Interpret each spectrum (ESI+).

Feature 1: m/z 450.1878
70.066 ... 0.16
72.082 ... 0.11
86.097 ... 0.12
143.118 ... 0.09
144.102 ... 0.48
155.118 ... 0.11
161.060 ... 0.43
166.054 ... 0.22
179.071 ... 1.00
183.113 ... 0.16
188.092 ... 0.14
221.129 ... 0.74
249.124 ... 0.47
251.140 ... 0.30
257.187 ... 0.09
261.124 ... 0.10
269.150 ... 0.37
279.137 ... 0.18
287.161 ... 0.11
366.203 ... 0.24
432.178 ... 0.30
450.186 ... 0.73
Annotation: Ranked ion formulas (unconfirmed): C21H28N3O8+ (score 0.28, explains 96%). By mass alone: 155.118 C8H15N2O+, 144.102 C7H14NO2+, 143.118 C7H15N2O+, 86.097 C5H12N+, 72.082 C4H10N+, 70.066 C4H8N+. It comes off at 6.3 min.

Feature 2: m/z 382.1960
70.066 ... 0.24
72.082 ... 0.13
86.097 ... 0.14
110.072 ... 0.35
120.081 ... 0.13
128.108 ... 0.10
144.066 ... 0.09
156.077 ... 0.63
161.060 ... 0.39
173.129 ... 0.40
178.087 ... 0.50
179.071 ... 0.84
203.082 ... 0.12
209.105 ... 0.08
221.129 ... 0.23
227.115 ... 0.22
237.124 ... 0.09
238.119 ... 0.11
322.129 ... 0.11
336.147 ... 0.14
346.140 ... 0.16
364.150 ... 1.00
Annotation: Best ion formula, uncertain: C18H28N3O6+. Another ion of the same compound would help confirm this. Estimated probability 0.54. It comes off at 6.3 min.
Annotated peaks: 336.147: C17H22NO6+; 322.129: C16H20NO6+; 238.119: C11H16N3O3+; 237.124: C12H17N2O3+; 221.129: C12H17N2O2+; 203.082: C11H11N2O2+; 179.071: C10H11O3+; 178.087: C10H12NO2+; 173.129: C8H17N2O2+; 161.060: C10H9O2+; 156.077: C6H10N3O2+; 144.066: C6H10NO3+; 128.108: C7H14NO+; 120.081: C8H10N+; 110.072: C5H8N3+; 86.097: C5H12N+; 72.082: C4H10N+; 70.066: C4H8N+

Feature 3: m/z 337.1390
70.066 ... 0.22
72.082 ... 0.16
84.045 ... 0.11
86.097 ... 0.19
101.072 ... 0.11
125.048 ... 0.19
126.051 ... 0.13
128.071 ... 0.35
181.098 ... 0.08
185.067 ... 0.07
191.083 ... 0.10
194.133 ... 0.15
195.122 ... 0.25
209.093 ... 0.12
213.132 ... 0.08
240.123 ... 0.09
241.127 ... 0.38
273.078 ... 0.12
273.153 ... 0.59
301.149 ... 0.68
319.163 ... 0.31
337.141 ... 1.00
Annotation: Ion formula C16H21N2O6+; adduct and structure open. This scan alone may not settle the call. It comes off at 6.3 min.

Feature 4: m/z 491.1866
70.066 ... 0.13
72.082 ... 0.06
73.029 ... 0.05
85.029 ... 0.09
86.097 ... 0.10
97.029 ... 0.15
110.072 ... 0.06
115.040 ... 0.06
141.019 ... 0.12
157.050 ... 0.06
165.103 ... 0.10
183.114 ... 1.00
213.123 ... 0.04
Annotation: Ranked ion formulas (unconfirmed): C20H31N2O12+ (score 0.76, explains 85%). Under C20H31N2O12+: main product ions: 183.114 C9H15N2O2+, 165.103 C9H13N2O+, 157.050 C7H9O4+, 141.019 C6H5O4+, 115.040 C5H7O3+, 97.029 C5H5O2+, 86.097 C5H12N+, 85.029 C4H5O2+, 73.029 C3H5O2+, 72.082 C4H10N+, 70.066 C4H8N+. It comes off at 6.3 min.

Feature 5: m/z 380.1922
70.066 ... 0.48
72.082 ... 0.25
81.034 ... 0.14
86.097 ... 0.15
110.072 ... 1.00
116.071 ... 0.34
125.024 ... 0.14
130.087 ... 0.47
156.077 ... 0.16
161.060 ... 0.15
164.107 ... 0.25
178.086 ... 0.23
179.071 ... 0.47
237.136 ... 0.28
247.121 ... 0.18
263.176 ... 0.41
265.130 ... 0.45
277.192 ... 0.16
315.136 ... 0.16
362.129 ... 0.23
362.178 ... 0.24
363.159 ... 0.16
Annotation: Ranked ion formulas (unconfirmed): C17H26N5O5+ (score 0.67, explains 87%). If right, neutral C17H25N5O5, [M+H]+. Under C17H26N5O5+: fragment formulas: 277.192 C16H25N2O2+, 265.130 C12H17N4O3+, 263.176 C15H23N2O2+, 247.121 C12H15N4O2+, 237.136 C11H17N4O2+, 179.071 C10H11O3+, 164.107 C10H14NO+, 161.060 C10H9O2+, 156.077 C6H10N3O2+, 130.087 C6H12NO2+, 125.024 C6H5O3+, 116.071 C5H10NO2+, 110.072 C5H8N3+, 86.097 C5H12N+, 81.034 C5H5O+, 72.082 C4H10N+, 70.066 C4H8N+. It comes off at 6.3 min.

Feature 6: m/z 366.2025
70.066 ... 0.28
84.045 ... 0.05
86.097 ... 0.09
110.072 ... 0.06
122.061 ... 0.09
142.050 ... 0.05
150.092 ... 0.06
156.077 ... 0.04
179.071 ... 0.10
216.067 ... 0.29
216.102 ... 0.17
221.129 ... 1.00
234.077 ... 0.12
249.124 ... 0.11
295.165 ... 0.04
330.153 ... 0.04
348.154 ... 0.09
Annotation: C18H28N3O5+; most likely C18H27N3O5 as [M+H]+. No structure assigned. Estimated probability 0.72. It comes off at 6.3 min.
Annotated peaks: 249.124: C13H17N2O3+; 234.077: C12H12NO4+; 221.129: C12H17N2O2+; 216.102: C13H14NO2+; 179.071: C10H11O3+; 156.077: C6H10N3O2+; 150.092: C9H12NO+; 142.050: C6H8NO3+; 122.061: C7H8NO+; 110.072: C5H8N3+; 86.097: C5H12N+; 84.045: C4H6NO+; 70.066: C4H8N+

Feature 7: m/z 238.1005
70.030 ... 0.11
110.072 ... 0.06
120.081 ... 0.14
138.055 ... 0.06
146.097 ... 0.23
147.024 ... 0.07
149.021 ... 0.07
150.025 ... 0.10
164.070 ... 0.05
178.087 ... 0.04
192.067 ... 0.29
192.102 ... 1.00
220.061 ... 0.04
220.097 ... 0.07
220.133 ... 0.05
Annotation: By mass alone: 146.097 C10H12N+, 120.081 C8H10N+, 110.072 C5H8N3+, 70.030 C3H4NO+. It comes off at 6.3 min.

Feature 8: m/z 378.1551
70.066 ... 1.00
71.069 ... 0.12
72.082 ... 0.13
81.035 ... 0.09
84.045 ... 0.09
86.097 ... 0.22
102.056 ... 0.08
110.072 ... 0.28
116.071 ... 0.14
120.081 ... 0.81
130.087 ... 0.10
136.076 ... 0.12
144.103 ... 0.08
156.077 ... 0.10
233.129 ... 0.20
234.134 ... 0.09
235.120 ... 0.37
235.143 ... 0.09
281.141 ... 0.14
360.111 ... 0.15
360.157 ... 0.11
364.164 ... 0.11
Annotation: By mass alone: 156.077 C6H10N3O2+, 144.103 C7H14NO2+, 136.076 C8H10NO+, 130.087 C6H12NO2+, 120.081 C8H10N+, 116.071 C5H10NO2+, 110.072 C5H8N3+, 102.056 C4H8NO2+, 86.097 C5H12N+, 84.045 C4H6NO+, 72.082 C4H10N+, 70.066 C4H8N+. It comes off at 6.3 min.

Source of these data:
Source given for the study: cereal vinegar sediment (food)
MS platform: Q Exactive HF-X
Study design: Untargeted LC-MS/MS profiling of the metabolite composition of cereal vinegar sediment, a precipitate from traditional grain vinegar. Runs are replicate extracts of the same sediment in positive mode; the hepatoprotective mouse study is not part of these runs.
Extract: 80% methanol
Material: cereal vinegar sediment
Method: positive mode, HSS T3, Q Exactive HF-X
Data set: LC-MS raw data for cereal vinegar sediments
Keywords: cereal vinegar sediment, LC-MS
